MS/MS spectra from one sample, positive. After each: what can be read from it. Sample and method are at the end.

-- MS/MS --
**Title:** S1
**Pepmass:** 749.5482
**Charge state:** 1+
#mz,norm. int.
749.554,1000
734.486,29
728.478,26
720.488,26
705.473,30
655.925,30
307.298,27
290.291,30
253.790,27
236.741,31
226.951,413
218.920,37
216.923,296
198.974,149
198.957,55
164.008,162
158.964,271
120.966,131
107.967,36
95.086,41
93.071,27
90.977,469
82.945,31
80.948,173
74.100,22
Small ions: 95.086 C7H11+, 93.071 C7H9+. tR 4639 s.

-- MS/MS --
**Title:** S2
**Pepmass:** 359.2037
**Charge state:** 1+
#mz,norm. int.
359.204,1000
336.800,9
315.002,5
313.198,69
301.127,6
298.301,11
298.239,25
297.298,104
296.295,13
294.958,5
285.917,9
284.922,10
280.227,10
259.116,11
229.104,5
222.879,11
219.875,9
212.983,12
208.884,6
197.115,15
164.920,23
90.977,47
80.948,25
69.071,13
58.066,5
Losses from the precursor: CH2O2 to 313.198. Small ions: 69.071 C5H9+. tR 4618 s.

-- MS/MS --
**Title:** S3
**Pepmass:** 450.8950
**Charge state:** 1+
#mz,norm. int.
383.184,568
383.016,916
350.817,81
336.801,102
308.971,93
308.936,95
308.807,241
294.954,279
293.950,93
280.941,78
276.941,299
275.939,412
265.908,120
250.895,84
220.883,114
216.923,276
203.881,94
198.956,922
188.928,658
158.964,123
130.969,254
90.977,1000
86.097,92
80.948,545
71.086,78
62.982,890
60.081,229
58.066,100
Reads as inorganic or metal-containing ion. Estimated probability 0.80. tR 4633 s.

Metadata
Organism: Bathymodiolus gladius
Acquired on: Q Exactive
Study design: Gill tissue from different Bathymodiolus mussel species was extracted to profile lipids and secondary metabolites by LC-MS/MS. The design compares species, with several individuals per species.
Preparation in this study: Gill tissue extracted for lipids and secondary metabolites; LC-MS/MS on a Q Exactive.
This injection: material: gill tissue
Project: Bathymodiolus comp
